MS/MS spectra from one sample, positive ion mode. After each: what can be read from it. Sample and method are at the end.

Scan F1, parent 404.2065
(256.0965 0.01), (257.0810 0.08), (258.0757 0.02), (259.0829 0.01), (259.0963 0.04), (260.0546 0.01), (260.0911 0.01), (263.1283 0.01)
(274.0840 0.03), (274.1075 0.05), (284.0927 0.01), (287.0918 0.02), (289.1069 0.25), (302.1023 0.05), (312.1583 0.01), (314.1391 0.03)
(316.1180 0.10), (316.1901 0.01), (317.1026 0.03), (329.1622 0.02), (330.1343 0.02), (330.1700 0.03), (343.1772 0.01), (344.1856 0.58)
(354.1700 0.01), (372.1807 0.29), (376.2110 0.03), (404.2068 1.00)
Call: Mass differences fit CH4O to 372.1807. Tentative composition C22H30NO6+. RT = 14.5 min

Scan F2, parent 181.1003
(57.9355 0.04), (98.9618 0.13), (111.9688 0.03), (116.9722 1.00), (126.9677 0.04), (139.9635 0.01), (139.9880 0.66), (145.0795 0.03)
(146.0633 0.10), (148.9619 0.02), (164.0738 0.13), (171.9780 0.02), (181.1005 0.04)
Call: Mass differences fit NH3 to 164.0738, H2O + NH3 to 146.0633. Tentative composition C6H17N2O2S+. This spectrum alone may not be enough to confirm it. Much of the strong signal is not assigned to this ion. RT = 14.5 min

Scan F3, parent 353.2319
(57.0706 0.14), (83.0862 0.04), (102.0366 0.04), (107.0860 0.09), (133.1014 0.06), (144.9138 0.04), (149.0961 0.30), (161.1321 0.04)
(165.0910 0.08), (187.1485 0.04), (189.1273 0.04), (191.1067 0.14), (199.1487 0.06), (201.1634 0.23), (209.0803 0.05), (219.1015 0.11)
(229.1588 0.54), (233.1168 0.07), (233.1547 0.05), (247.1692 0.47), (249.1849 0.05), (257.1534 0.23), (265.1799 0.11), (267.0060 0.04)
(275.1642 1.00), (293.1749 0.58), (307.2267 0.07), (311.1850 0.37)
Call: Likely formula C20H32O5 ([M+H]+, ion C20H33O5+). RT = 14.5 min

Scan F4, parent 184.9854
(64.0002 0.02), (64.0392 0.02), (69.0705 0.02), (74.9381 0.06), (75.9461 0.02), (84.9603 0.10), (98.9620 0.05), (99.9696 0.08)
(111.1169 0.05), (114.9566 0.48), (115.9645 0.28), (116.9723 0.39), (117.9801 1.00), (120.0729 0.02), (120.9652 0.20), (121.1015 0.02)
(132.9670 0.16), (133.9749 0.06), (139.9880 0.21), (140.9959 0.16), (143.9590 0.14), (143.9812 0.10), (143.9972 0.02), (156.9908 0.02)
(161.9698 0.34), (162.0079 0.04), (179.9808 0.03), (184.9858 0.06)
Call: Likely inorganic or metal-containing ion. Estimated probability 0.80. RT = 14.5 min

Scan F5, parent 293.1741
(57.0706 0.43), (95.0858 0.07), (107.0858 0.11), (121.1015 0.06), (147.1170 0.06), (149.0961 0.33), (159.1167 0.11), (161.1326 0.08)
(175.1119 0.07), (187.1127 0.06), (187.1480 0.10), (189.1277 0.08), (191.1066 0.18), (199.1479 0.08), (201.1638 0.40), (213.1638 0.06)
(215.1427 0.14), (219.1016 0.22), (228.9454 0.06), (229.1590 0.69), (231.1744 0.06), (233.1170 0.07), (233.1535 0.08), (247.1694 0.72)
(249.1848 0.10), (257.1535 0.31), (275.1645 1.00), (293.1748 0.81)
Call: Mass differences fit H2O to 275.1645, 2 H2O to 257.1535, CH2O2 to 247.1694, CH2O2 + H2O to 229.1590. Likely formula C17H24O4 ([M+H]+, ion C17H25O4+). Estimated probability 0.87. RT = 14.5 min

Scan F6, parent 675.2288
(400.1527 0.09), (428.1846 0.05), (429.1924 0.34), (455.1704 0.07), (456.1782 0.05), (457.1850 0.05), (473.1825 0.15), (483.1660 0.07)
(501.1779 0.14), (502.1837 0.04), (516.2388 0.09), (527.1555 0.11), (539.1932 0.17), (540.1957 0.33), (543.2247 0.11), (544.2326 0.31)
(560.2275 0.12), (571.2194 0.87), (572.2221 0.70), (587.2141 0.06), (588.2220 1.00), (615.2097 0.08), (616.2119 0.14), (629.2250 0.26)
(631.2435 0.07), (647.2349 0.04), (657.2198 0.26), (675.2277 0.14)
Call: Mass differences fit H2O to 657.2198, CH2O2 to 629.2250. RT = 14.5 min

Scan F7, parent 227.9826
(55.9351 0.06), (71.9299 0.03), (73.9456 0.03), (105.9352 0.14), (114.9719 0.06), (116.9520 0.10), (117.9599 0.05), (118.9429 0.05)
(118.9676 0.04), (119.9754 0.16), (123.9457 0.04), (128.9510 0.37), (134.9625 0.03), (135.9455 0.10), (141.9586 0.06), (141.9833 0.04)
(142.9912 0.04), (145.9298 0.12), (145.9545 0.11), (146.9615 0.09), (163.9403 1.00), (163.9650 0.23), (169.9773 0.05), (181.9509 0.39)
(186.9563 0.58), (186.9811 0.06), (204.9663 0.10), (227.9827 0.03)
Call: Likely inorganic or metal-containing ion. Estimated probability 0.80. RT = 14.5 min

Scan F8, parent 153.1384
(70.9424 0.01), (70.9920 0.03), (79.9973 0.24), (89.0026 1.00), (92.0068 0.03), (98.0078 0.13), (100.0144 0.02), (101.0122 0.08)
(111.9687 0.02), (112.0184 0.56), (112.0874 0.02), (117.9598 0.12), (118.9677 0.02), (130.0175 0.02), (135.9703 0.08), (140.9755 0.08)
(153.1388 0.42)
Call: Composition C9H17N2+; not identified further. This ion alone may not settle the call. Much of the strong signal is not assigned to this ion. RT = 14.5 min

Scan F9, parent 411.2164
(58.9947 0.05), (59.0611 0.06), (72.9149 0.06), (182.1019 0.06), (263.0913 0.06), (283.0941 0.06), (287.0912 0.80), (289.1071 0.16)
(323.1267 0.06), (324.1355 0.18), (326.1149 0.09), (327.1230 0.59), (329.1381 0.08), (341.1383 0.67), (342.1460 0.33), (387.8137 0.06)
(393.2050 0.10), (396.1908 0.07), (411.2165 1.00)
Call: Composition C25H31O5+; not identified further. RT = 14.4 min

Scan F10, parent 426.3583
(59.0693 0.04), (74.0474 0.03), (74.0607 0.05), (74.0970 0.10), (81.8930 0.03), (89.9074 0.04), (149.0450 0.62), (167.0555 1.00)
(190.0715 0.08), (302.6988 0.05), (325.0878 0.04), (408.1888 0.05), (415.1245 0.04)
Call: Likely siloxane background ion. Estimated probability 0.95. RT = 14.5 min

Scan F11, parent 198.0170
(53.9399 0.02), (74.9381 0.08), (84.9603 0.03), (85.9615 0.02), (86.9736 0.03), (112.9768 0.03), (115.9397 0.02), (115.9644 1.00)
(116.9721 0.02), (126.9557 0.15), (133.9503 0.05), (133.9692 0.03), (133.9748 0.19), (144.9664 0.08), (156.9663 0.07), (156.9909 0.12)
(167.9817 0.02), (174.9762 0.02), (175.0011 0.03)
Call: Likely inorganic or metal-containing ion. Estimated probability 0.80. RT = 14.6 min

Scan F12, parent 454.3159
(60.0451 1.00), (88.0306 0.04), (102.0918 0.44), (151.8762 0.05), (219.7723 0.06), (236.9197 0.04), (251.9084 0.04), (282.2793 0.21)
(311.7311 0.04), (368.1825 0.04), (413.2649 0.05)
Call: Low-mass fragments fit 102.0918 C5H12NO+, 60.0451 C2H6NO+. Ranked ion formulas (unconfirmed): C25H44NO6+ (61% of fragment height). RT = 14.5 min

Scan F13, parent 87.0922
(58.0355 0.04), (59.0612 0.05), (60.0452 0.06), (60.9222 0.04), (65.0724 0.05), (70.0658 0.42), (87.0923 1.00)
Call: Mass differences fit NH3 to 70.0658, C2H4 to 59.0612. Low-mass fragments fit 70.0658 C4H8N+, 59.0612 C2H7N2+. RT = 14.5 min

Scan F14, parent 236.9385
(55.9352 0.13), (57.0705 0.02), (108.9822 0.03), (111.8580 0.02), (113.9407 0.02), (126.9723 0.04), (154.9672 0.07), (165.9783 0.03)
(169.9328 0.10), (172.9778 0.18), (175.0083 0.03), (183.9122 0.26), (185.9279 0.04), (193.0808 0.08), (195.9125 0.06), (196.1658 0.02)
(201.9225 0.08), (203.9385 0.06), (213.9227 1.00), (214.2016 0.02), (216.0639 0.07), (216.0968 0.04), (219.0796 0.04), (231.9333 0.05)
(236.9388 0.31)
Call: Likely inorganic or metal-containing ion. Estimated probability 0.80. RT = 14.5 min

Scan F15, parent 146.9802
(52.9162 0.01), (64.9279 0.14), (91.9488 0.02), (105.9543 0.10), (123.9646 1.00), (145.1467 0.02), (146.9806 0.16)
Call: Likely magnesium adduct ion: MgC2H4N2O2Cl+. Estimated probability 0.69. RT = 14.5 min

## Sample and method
Source: Gossypium
Acquired on: Q Exactive
Preparation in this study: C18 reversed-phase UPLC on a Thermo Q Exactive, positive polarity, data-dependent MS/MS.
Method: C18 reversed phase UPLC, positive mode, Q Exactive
Material: cotton leaves
Dataset: Massive Cotton pos gutcontent faeces
Accession: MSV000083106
